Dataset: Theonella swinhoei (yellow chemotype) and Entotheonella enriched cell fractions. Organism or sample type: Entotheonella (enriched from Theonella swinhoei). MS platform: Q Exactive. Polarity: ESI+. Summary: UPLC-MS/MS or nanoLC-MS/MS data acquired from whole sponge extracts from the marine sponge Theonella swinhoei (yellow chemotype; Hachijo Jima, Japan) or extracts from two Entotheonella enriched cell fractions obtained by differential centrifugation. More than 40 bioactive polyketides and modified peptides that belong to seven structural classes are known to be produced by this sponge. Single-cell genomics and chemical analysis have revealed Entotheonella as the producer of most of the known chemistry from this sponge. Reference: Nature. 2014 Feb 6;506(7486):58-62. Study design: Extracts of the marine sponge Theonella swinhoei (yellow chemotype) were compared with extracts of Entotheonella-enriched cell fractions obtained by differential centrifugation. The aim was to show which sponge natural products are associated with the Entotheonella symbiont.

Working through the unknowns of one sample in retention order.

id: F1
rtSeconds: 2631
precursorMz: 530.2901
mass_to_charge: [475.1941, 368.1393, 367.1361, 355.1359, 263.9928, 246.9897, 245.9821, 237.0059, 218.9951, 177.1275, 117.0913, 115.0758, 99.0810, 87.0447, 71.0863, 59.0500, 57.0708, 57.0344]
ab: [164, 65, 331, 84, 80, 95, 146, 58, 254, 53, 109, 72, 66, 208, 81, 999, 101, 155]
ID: Small ions: 117.0913 C6H13O2+, 115.0758 C6H11O2+, 99.0810 C6H11O+, 87.0447 C4H7O2+, 71.0863 C5H11+, 59.0500 C3H7O+. Formula: undetermined. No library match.

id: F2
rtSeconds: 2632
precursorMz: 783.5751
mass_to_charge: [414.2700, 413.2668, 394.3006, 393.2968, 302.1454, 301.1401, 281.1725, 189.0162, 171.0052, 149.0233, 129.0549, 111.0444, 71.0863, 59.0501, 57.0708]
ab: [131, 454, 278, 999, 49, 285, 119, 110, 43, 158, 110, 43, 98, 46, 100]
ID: Small ions: 129.0549 C6H9O3+, 71.0863 C5H11+. Formula: undetermined. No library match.

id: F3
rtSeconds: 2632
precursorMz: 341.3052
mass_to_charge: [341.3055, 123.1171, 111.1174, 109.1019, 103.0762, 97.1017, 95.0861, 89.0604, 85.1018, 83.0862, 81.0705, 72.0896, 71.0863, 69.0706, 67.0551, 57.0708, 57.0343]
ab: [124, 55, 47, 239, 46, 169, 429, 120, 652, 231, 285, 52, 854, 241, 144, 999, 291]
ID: Small ions: 123.1171 C9H15+, 109.1019 C8H13+, 97.1017 C7H13+, 95.0861 C7H11+, 89.0604 C4H9O2+, 85.1018 C6H13+, 83.0862 C6H11+, 81.0705 C6H9+, 71.0863 C5H11+, 69.0706 C5H9+, 67.0551 C5H7+, 57.0343 C3H5O+. Formula: undetermined. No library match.

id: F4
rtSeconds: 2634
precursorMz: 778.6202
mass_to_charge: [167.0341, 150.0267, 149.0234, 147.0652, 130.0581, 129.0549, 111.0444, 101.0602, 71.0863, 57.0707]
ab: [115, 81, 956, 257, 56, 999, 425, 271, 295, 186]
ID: Small ions: 129.0549 C6H9O3+, 111.0444 C6H7O2+, 101.0602 C5H9O2+, 71.0863 C5H11+. Formula: undetermined. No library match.

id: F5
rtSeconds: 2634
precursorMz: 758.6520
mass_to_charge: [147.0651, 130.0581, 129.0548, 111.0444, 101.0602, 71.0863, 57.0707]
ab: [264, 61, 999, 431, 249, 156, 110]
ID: Small ions: 129.0548 C6H9O3+, 111.0444 C6H7O2+, 101.0602 C5H9O2+, 71.0863 C5H11+, 57.0707 C4H9+. Formula: undetermined. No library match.

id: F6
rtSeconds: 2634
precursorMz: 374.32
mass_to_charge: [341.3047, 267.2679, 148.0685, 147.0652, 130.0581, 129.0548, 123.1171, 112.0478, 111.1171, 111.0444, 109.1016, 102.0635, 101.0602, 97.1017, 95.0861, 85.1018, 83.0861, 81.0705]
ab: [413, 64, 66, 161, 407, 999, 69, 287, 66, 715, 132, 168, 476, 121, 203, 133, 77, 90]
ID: Small ions: 129.0548 C6H9O3+, 123.1171 C9H15+, 111.1171 C8H15+, 111.0444 C6H7O2+, 109.1016 C8H13+, 101.0602 C5H9O2+, 97.1017 C7H13+, 95.0861 C7H11+, 85.1018 C6H13+, 83.0861 C6H11+, 81.0705 C6H9+. Formula: undetermined. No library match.

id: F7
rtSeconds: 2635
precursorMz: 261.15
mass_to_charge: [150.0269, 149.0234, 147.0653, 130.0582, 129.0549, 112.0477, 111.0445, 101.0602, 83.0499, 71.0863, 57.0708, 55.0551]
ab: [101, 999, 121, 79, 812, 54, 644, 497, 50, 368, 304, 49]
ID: Small ions: 129.0549 C6H9O3+, 111.0445 C6H7O2+, 101.0602 C5H9O2+, 83.0499 C5H7O+, 71.0863 C5H11+. Formula: undetermined. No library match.

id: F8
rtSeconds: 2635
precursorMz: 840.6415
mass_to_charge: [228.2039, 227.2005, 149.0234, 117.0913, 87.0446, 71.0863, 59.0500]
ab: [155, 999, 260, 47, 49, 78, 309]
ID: Small ions: 71.0863 C5H11+, 59.0500 C3H7O+. Formula: undetermined. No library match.

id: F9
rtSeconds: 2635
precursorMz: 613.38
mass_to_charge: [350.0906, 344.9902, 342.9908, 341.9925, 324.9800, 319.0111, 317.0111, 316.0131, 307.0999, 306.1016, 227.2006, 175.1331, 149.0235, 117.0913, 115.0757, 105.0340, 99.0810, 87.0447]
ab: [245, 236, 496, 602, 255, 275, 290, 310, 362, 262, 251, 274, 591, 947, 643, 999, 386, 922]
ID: Small ions: 117.0913 C6H13O2+, 115.0757 C6H11O2+, 99.0810 C6H11O+, 87.0447 C4H7O2+. Formula: undetermined. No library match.

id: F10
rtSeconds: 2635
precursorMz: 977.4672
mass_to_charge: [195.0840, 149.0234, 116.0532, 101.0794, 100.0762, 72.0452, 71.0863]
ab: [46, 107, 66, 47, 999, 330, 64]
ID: Small ions: 100.0762 C5H10NO+, 72.0452 C3H6NO+, 71.0863 C5H11+. Formula: undetermined. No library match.

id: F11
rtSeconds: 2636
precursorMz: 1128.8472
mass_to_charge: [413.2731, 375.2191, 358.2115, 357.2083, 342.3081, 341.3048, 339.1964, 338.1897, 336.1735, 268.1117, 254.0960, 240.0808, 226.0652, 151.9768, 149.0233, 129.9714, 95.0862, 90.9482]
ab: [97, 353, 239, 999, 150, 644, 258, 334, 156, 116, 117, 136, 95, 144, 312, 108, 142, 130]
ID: Small ions: 95.0862 C7H11+. Formula: undetermined. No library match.

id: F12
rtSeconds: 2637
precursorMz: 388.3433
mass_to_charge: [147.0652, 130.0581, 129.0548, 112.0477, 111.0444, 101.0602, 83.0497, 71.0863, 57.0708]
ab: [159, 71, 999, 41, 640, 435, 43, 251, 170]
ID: Small ions: 129.0548 C6H9O3+, 111.0444 C6H7O2+, 101.0602 C5H9O2+, 71.0863 C5H11+. Formula: undetermined. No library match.

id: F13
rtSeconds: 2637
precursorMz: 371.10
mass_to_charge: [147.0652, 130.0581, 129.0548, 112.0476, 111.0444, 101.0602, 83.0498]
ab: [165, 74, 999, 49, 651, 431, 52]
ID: Small ions: 129.0548 C6H9O3+, 111.0444 C6H7O2+, 101.0602 C5H9O2+, 83.0498 C5H7O+. Formula: undetermined. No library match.

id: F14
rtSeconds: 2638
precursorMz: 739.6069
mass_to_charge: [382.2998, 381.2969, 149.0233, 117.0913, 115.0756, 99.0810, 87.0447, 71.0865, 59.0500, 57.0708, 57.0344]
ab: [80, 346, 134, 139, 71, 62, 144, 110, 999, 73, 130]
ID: Small ions: 117.0913 C6H13O2+, 115.0756 C6H11O2+, 99.0810 C6H11O+, 87.0447 C4H7O2+, 59.0500 C3H7O+. Formula: undetermined. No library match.

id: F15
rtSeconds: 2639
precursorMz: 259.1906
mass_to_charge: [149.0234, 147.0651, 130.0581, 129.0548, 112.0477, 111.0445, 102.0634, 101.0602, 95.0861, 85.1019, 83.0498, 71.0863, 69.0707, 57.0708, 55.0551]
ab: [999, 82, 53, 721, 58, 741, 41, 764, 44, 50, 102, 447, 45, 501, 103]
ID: Small ions: 129.0548 C6H9O3+, 101.0602 C5H9O2+, 85.1019 C6H13+, 83.0498 C5H7O+, 71.0863 C5H11+. Formula: undetermined. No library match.

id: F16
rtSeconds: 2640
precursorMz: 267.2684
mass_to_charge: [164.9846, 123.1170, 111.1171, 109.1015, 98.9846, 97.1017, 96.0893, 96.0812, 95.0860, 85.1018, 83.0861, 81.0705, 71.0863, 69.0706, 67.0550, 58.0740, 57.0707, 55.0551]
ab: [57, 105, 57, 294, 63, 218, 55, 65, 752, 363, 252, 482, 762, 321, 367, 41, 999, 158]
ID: Small ions: 123.1170 C9H15+, 111.1171 C8H15+, 109.1015 C8H13+, 97.1017 C7H13+, 95.0860 C7H11+, 85.1018 C6H13+, 83.0861 C6H11+, 81.0705 C6H9+, 71.0863 C5H11+, 69.0706 C5H9+, 67.0550 C5H7+, 57.0707 C4H9+. Formula: undetermined. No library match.

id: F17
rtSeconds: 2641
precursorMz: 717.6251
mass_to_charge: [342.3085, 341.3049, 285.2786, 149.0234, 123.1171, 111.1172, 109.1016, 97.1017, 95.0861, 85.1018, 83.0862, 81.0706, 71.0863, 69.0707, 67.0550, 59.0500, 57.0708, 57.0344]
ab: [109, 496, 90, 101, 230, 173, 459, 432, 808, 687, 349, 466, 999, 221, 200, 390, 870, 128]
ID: Small ions: 123.1171 C9H15+, 111.1172 C8H15+, 109.1016 C8H13+, 97.1017 C7H13+, 95.0861 C7H11+, 85.1018 C6H13+, 83.0862 C6H11+, 81.0706 C6H9+, 71.0863 C5H11+, 69.0707 C5H9+, 67.0550 C5H7+. Formula: undetermined. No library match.

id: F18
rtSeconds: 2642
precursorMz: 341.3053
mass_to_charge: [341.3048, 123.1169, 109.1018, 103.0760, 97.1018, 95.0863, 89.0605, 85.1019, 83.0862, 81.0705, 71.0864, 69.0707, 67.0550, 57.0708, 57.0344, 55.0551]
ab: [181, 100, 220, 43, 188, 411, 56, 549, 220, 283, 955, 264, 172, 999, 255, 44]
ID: Small ions: 123.1169 C9H15+, 109.1018 C8H13+, 97.1018 C7H13+, 95.0863 C7H11+, 89.0605 C4H9O2+, 85.1019 C6H13+, 83.0862 C6H11+, 81.0705 C6H9+, 71.0864 C5H11+, 69.0707 C5H9+, 67.0550 C5H7+. Formula: undetermined. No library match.

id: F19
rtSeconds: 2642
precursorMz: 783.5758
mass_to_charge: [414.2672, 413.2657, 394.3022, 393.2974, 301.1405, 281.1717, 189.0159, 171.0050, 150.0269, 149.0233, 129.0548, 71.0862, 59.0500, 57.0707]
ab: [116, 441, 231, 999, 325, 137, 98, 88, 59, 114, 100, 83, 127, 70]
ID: Small ions: 129.0548 C6H9O3+, 71.0862 C5H11+, 59.0500 C3H7O+, 57.0707 C4H9+. Formula: undetermined. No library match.

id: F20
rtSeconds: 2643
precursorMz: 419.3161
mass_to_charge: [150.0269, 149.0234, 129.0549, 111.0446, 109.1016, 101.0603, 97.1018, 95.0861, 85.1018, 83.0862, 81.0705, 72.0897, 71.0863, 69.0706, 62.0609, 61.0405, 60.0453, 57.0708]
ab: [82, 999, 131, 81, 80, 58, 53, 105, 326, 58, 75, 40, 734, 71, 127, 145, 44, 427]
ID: Small ions: 129.0549 C6H9O3+, 111.0446 C6H7O2+, 109.1016 C8H13+, 101.0603 C5H9O2+, 97.1018 C7H13+, 95.0861 C7H11+, 85.1018 C6H13+, 83.0862 C6H11+, 81.0705 C6H9+, 71.0863 C5H11+, 69.0706 C5H9+, 62.0609 C2H8NO+. Formula: undetermined. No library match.

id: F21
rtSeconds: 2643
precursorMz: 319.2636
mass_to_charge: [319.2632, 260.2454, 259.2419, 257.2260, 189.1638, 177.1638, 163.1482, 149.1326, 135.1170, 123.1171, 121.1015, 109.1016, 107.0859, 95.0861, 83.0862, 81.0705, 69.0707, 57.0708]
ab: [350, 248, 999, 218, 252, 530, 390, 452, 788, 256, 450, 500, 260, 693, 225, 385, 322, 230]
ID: Small ions: 149.1326 C11H17+, 135.1170 C10H15+, 123.1171 C9H15+, 121.1015 C9H13+, 109.1016 C8H13+, 107.0859 C8H11+, 95.0861 C7H11+, 83.0862 C6H11+, 81.0705 C6H9+, 69.0707 C5H9+. Formula: undetermined. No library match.

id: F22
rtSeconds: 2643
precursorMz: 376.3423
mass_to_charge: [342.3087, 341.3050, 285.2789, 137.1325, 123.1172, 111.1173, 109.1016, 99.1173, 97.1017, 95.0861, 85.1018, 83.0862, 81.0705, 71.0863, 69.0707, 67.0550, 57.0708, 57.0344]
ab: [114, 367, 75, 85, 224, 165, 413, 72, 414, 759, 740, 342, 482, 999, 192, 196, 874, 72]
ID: Small ions: 137.1325 C10H17+, 123.1172 C9H15+, 111.1173 C8H15+, 109.1016 C8H13+, 99.1173 C7H15+, 97.1017 C7H13+, 95.0861 C7H11+, 85.1018 C6H13+, 83.0862 C6H11+, 81.0705 C6H9+, 71.0863 C5H11+, 69.0707 C5H9+, 67.0550 C5H7+. Formula: undetermined. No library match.

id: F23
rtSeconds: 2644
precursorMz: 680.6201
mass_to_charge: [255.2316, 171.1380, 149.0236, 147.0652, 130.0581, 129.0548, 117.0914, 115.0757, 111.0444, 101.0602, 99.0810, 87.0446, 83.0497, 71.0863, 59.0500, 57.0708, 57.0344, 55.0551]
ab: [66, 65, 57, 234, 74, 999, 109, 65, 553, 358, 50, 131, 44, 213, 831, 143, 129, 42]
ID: Small ions: 129.0548 C6H9O3+, 117.0914 C6H13O2+, 115.0757 C6H11O2+, 111.0444 C6H7O2+, 101.0602 C5H9O2+, 87.0446 C4H7O2+, 71.0863 C5H11+, 59.0500 C3H7O+. Formula: undetermined. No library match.

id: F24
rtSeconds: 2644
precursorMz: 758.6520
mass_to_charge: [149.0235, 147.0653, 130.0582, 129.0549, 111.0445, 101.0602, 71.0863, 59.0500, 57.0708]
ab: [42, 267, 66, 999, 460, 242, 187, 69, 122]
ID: Small ions: 129.0549 C6H9O3+, 111.0445 C6H7O2+, 101.0602 C5H9O2+, 71.0863 C5H11+, 59.0500 C3H7O+. Formula: undetermined. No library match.

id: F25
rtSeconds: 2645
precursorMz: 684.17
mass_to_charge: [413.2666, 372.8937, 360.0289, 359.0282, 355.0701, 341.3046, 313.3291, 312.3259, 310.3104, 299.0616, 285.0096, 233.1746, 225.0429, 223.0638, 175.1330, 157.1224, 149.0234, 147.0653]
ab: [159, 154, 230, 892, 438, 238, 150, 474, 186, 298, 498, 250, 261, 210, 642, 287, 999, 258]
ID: Formula: undetermined. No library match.
